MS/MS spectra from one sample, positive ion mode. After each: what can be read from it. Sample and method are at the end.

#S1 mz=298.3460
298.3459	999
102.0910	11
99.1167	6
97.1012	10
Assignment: The ion is C20H44N+. Class: Organonitrogen compounds. Confidence 0.97. Eluted at 2648 s.
Assigned peaks: 97.1012 C7H13+ | 99.1167 C7H15+ (C13H29N lost) | 298.3459 C20H44N+ precursor

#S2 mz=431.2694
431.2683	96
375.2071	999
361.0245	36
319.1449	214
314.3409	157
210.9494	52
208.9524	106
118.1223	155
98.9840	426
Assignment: Losses from the precursor: C4H8 to 375.2071. Fragments with one fitting formula: 118.1223 C6H16NO+. Formula: undetermined. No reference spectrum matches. Eluted at 2626 s.

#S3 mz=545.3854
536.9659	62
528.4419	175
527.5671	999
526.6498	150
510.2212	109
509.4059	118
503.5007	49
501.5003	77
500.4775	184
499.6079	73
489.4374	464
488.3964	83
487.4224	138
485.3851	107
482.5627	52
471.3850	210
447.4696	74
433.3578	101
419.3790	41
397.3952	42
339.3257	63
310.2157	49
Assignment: Losses from the precursor: HCl to 509.4059, C2H2O3 to 471.3850. Formula: undetermined. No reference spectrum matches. Eluted at 2615 s.

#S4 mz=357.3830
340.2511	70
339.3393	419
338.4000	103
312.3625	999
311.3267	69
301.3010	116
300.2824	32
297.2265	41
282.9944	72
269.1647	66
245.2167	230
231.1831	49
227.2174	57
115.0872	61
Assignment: Losses from the precursor: CH3NO to 312.3625. Fragments with one fitting formula: 115.0872 C5H11N2O+. Formula: undetermined. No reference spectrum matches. Eluted at 2511 s.

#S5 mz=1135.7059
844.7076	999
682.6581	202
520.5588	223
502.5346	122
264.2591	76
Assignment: Ion C57H103N2O20+, likely [M+H-H2O]+ of C57H104N2O21; structure open. This scan alone may not settle the call. Confidence 0.75. Eluted at 2650 s.
Ranked candidates for C57H104N2O21 [M+H-H2O]+: GM3 d18:1/16:0, CCCCCCCCCCCCCC=CC(O)C(COC1OC(CO)C(OC2OC(CO)C(O)C(OC3(C(=O)O)CC(O)C(NC(C)=O)C(C(O)C(O)CO)O3)C2O)C(O)C1O)NC(=O)CCCCCCCCCCCCCCC, p=0.21 | not listed, p=0.79
Assigned peaks: 502.5346 C35H68N+

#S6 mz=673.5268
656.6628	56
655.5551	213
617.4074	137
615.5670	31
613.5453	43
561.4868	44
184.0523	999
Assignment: Tentative formulas, best first: C37H74N2O6P+ 0.10. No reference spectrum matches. Eluted at 2515 s.

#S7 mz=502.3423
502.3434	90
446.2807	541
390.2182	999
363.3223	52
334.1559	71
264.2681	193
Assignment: Losses from the precursor: C4H8 to 446.2807. Tentative formulas, best first: C32H44N3O2+ 0.20. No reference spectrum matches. Eluted at 2638 s.

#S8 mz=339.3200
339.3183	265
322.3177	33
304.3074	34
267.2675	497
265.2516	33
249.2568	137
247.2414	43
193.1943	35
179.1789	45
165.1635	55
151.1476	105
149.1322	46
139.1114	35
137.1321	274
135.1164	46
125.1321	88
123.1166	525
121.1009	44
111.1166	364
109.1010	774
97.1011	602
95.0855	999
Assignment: Fragments with one fitting formula: 137.1321 C10H17+, 125.1321 C9H17+, 123.1166 C9H15+, 111.1166 C8H15+, 109.1010 C8H13+, 97.1011 C7H13+, 95.0855 C7H11+. Formula: undetermined. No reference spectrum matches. Eluted at 2631 s.

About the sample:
Source: Homo sapiens
MS platform: LTQ Orbitrap Velos
Study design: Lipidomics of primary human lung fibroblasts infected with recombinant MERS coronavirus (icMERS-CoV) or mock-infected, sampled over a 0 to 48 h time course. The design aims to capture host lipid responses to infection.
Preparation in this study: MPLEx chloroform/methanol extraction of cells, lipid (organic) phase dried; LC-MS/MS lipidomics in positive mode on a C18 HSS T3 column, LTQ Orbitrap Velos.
Treatment: icMERS-CoV infection
Method: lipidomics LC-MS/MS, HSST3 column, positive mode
Time: 24 h
Material: primary lung fibroblasts
Data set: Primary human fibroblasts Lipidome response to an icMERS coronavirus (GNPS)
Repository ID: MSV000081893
